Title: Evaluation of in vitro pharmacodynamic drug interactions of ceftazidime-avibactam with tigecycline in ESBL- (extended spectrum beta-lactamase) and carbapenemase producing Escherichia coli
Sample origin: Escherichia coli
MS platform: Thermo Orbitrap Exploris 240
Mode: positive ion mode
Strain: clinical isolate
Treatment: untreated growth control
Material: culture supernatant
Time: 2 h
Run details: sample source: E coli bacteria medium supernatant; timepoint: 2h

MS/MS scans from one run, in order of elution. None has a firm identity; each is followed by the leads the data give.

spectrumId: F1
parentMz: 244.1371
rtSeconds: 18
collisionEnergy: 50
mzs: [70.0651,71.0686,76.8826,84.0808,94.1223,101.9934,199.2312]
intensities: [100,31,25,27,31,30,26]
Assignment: Tentative composition C11H19N2O4+. What was isolated is the M+1 isotope of that ion.

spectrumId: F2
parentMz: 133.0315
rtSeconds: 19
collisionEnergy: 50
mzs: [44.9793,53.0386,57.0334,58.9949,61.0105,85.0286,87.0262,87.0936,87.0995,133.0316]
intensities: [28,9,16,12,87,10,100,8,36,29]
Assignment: Ion C5H9O2S+, likely [M+H]+ of C5H8O2S; structure open.
Peak assignments: m/z 133.0316 precursor; m/z 87.0262 C4H7S+ (CH2O2 lost); m/z 85.0286 C4H5O2+ (CH4S lost); m/z 61.0105 C2H5S+ (C3H4O2 lost); m/z 58.9949 C2H3S+ (C3H6O2 lost); m/z 57.0334 C3H5O+ (C2H4OS lost); m/z 53.0386 C4H5+ (CH4O2S lost); m/z 44.9793 CHS+ (C4H8O2 lost)
Chance of each structure for C5H8O2S [M+H]+: 3-methylsulfanyloxolan-2-one, CSC1CCOC1=O 0.19; none of these 0.81

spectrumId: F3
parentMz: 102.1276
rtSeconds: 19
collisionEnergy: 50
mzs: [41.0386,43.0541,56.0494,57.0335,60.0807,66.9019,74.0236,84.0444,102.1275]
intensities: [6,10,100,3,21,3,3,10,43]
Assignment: Ion C6H16N+, likely [M+H]+ of C6H15N; structure open. The spectrum may be mixed.

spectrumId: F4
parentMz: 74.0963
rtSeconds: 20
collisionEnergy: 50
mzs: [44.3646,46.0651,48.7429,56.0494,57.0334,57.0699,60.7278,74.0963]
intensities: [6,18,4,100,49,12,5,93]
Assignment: Ion C4H12N+, likely [M+H]+ of C4H11N; structure open. The spectrum may be mixed.

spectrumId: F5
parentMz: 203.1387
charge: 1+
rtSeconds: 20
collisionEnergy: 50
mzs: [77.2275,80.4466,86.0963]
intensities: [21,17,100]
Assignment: Ion C9H19N2O3+, likely [M+H]+ of C9H18N2O3; structure open. Class: Carboxylic acids and derivatives. A better scan would help confirm this.
Peak assignments: m/z 86.0963 C5H12N+
Chance of each structure for C9H18N2O3 [M+H]+: Ala-Leu, CC(C)CC(NC(=O)C(C)N)C(=O)O 0.48; Ala-Ile, CCC(C)C(NC(=O)C(C)N)C(=O)O 0.09; none of these 0.43

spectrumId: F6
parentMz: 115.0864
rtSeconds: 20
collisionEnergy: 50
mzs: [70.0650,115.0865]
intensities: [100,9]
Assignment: Composition C5H11N2O+; not identified further. Class: Carboxylic acids and derivatives. A better scan would help confirm this.
Peak assignments: m/z 115.0865 precursor; m/z 70.0650 C4H8N+ (CH3NO lost)
Chance of each structure: 3-aminopiperidin-2-one, NC1CCCNC1=O as [M+H]+ 0.31; Ornithine, NCCCC(N)C(=O)O as [M+H-H2O]+ 0.25; prolinamide, NC(=O)C1CCCN1 as [M+H]+ 0.06; none of these 0.38

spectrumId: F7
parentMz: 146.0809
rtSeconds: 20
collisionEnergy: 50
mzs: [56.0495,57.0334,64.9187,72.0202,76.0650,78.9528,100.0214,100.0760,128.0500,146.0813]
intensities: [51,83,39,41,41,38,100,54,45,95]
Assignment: Tentative composition C6H12NO3+.

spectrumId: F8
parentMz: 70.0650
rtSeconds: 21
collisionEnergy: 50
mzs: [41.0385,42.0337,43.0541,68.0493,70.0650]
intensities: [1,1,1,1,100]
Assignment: Ion C4H8N+, likely [M+H]+ of C4H7N; structure open.
Peak assignments: m/z 70.0650 precursor; m/z 43.0541 C3H7+ (HCN lost); m/z 42.0337 C2H4N+ (C2H4 lost); m/z 41.0385 C3H5+ (CH3N lost)
Chance of each structure for C4H7N [M+H]+: 1-Pyrroline, C1=NCCC1 0.20; none of these 0.80

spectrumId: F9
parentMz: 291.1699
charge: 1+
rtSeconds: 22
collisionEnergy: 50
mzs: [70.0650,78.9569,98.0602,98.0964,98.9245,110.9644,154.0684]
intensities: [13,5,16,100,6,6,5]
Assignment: Tentatively ethyl piperidinoacetylaminobenzoate, CCOC(=O)c1ccc(NC(=O)CN2CCCCC2)cc1 or a related isomer (C16H22N2O3, [M+H]+). Class: Benzene and substituted derivatives.
Peak assignments: m/z 98.0964 C6H12N+; m/z 98.0602 C5H8NO+; m/z 70.0650 C4H8N+
Chance of each structure for C16H22N2O3 [M+H]+: ethyl piperidinoacetylaminobenzoate, CCOC(=O)c1ccc(NC(=O)CN2CCCCC2)cc1 0.37; CN1CCCCC1C(=O)NC(Cc1ccccc1)C(=O)O 0.05; none of these 0.58

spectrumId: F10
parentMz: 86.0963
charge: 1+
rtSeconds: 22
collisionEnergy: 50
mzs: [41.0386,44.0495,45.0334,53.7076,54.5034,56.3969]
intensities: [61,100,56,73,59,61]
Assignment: Composition C5H12N+; not identified further. Some main peaks are unassigned, so the spectrum may be mixed.

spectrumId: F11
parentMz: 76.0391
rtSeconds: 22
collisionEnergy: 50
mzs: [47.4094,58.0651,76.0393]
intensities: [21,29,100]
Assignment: Tentative composition C2H6NO2+. A better scan would help confirm this.

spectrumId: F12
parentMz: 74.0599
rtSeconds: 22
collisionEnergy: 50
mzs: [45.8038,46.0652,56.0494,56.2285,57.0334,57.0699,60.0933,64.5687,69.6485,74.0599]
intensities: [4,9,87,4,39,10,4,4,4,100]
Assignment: Ion C3H8NO+, likely [M+H]+ of C3H7NO; structure open.
Peak assignments: m/z 74.0599 precursor; m/z 57.0334 C3H5O+ (NH3 lost); m/z 56.0494 C3H6N+ (H2O lost); m/z 46.0652 C2H8N+ (CO lost)
Chance of each structure for C3H7NO [M+H]+: Aminoacetone, CC(=O)CN 0.39; Propanamide, CCC(N)=O 0.09; 2-aminoprop-2-en-1-ol, C=C(N)CO 0.03; none of these 0.49

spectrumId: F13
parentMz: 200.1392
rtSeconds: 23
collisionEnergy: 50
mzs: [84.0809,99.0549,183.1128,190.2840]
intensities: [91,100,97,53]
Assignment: Composition C9H18N3O2+; not identified further.
Peak assignments: m/z 183.1128 C9H15N2O2+ (NH3 lost); m/z 99.0549 C4H7N2O+; m/z 84.0809 C5H10N+
Chance of each structure for C9H17N3O2 [M+H]+: 3-(4-aminobutyl)-6-methylpiperazine-2,5-dione, CC1NC(=O)C(CCCCN)NC1=O 0.10; none of these 0.90

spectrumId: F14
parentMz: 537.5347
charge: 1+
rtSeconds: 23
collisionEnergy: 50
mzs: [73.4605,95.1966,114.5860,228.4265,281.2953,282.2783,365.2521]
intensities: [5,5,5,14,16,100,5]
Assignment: Ion C34H69N2O2+, likely [M+H]+ of C34H68N2O2; structure open. Class: Fatty Acyls.
Peak assignments: m/z 282.2783 C18H36NO+; m/z 281.2953 C18H37N2+
Chance of each structure for C34H68N2O2 [M+H]+: N-[2-(hexadecanoylamino)ethyl]hexadecanamide, CCCCCCCCCCCCCCCC(=O)NCCNC(=O)CCCCCCCCCCCCCCC 0.46; 2-hexyl-N-[2-(2-hexyldecanoylamino)ethyl]decanamide, CCCCCCCCC(CCCCCC)C(=O)NCCNC(=O)C(CCCCCC)CCCCCCCC 0.05; none of these 0.49

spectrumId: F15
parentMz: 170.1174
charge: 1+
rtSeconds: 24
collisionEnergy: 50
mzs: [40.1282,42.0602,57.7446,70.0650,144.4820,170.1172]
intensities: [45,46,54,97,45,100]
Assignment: Composition C9H16NO2+; not identified further. A better scan would help confirm this.

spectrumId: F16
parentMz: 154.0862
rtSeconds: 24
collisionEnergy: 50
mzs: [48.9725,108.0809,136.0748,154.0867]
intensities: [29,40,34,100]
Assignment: Ion C8H12NO2+, likely [M+H]+ of C8H11NO2; structure open.
Peak assignments: m/z 154.0867 precursor; m/z 136.0748 C8H10NO+ (H2O lost); m/z 108.0809 C7H10N+ (CH2O2 lost)

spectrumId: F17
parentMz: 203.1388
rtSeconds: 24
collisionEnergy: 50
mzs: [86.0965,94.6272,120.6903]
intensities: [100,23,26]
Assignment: Ion C9H19N2O3+, likely [M+H]+ of C9H18N2O3; structure open. Class: Carboxylic acids and derivatives. A better scan would help confirm this.
Peak assignments: m/z 86.0965 C5H12N+
Chance of each structure for C9H18N2O3 [M+H]+: Ala-Leu, CC(C)CC(NC(=O)C(C)N)C(=O)O 0.48; Ala-Ile, CCC(C)C(NC(=O)C(C)N)C(=O)O 0.09; none of these 0.43

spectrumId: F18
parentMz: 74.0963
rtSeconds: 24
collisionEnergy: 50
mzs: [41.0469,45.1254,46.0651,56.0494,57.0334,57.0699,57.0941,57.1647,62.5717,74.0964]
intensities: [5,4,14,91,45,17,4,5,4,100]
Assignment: Ion C4H12N+, likely [M+H]+ of C4H11N; structure open. The spectrum may be mixed.

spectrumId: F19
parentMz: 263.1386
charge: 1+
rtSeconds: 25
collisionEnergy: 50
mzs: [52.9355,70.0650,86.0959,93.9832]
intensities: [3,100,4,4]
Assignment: Ion C14H19N2O3+, likely [M+H]+ of C14H18N2O3; structure open. A better scan would help confirm this.
Peak assignments: m/z 70.0650 C4H8N+
Chance of each structure for C14H18N2O3 [M+H]+: Prolylyphenylalanine, O=C(O)C(Cc1ccccc1)NC(=O)C1CCCN1 0.30; none of these 0.70

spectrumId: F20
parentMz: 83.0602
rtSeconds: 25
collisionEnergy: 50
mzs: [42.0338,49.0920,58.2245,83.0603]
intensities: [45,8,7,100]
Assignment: Composition C4H7N2+; not identified further. A better scan would help confirm this.
Peak assignments: m/z 83.0603 precursor; m/z 42.0338 C2H4N+ (C2H3N lost)

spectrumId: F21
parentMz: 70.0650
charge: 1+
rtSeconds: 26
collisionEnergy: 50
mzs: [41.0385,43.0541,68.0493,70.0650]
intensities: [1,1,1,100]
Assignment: Composition C4H8N+; not identified further.
Peak assignments: m/z 70.0650 precursor; m/z 43.0541 C3H7+ (HCN lost); m/z 41.0385 C3H5+ (CH3N lost)

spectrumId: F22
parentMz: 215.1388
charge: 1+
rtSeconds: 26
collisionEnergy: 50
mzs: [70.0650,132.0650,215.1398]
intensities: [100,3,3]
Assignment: [M+H]+ of C10H18N2O3; probably H-Pro-Val-OH, CC(C)C(NC(=O)C1CCCN1)C(=O)O or a near isomer. Class: Carboxylic acids and derivatives.
Peak assignments: m/z 215.1398 precursor; m/z 70.0650 C4H8N+
Chance of each structure for C10H18N2O3 [M+H]+: H-Pro-Val-OH, CC(C)C(NC(=O)C1CCCN1)C(=O)O 0.78; none of these 0.22

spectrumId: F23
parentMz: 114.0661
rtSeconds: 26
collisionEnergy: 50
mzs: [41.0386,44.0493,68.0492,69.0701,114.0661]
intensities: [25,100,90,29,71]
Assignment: Ion C4H8N3O+, likely [M+H]+ of C4H7N3O; structure open. The spectrum may be mixed.
Peak assignments: m/z 114.0661 precursor; m/z 44.0493 C2H6N+ (C2H2N2O lost); m/z 41.0386 C3H5+ (CH3N3O lost)
Chance of each structure for C4H7N3O [M+H]+: Creatinine, CN1CC(=O)NC1=N 0.14; none of these 0.86

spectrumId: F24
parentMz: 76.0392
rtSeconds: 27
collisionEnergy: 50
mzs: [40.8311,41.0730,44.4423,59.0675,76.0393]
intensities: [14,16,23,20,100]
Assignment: Tentative composition C2H6NO2+. A better scan would help confirm this.

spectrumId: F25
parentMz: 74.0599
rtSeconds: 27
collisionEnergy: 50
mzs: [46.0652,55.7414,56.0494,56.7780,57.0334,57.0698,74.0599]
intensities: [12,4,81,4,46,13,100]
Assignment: Ion C3H8NO+, likely [M+H]+ of C3H7NO; structure open.
Peak assignments: m/z 74.0599 precursor; m/z 57.0334 C3H5O+ (NH3 lost); m/z 56.0494 C3H6N+ (H2O lost); m/z 46.0652 C2H8N+ (CO lost)
Chance of each structure for C3H7NO [M+H]+: Aminoacetone, CC(=O)CN 0.39; Propanamide, CCC(N)=O 0.09; 2-aminoprop-2-en-1-ol, C=C(N)CO 0.03; none of these 0.49

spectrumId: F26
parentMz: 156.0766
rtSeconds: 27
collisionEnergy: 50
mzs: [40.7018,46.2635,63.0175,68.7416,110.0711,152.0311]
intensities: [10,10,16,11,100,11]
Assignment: Ion C6H10N3O2+, likely [M+H]+ of C6H9N3O2; structure open.
Peak assignments: m/z 110.0711 C5H8N3+ (CH2O2 lost)
Chance of each structure for C6H9N3O2 [M+H]+: histidine, NC(Cc1c[nH]cn1)C(=O)O 0.37; none of these 0.63

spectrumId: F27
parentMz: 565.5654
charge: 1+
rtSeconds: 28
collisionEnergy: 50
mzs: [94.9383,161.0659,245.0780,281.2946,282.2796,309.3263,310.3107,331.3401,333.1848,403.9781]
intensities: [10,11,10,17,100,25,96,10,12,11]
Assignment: Tentatively N-[2-(hexadecanoylamino)ethyl]octadecanamide, CCCCCCCCCCCCCCCCCC(=O)NCCNC(=O)CCCCCCCCCCCCCCC or a related isomer (C36H72N2O2, [M+H]+).
Peak assignments: m/z 310.3107 C20H40NO+; m/z 309.3263 C20H41N2+; m/z 282.2796 C18H36NO+; m/z 281.2946 C18H37N2+
Chance of each structure for C36H72N2O2 [M+H]+: N-[2-(hexadecanoylamino)ethyl]octadecanamide, CCCCCCCCCCCCCCCCCC(=O)NCCNC(=O)CCCCCCCCCCCCCCC 0.41; none of these 0.59

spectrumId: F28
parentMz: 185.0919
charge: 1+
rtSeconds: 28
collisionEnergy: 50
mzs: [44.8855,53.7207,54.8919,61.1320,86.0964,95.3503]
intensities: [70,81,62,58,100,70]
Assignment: Composition C8H13N2O3+; not identified further. A better scan would help confirm this. Some main peaks are unassigned, so the spectrum may be mixed. The spectrum may be mixed.

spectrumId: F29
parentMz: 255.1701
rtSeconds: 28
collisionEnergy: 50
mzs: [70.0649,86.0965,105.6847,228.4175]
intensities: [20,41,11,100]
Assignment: Tentative composition C13H23N2O3+. Some main peaks are unassigned, so the spectrum may be mixed.

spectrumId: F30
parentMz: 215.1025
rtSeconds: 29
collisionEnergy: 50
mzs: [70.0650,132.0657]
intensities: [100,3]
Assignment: Ion C9H15N2O4+, likely [M+H]+ of C9H14N2O4; structure open. Class: Carboxylic acids and derivatives. The spectrum may be mixed.
Peak assignments: m/z 70.0650 C4H8N+
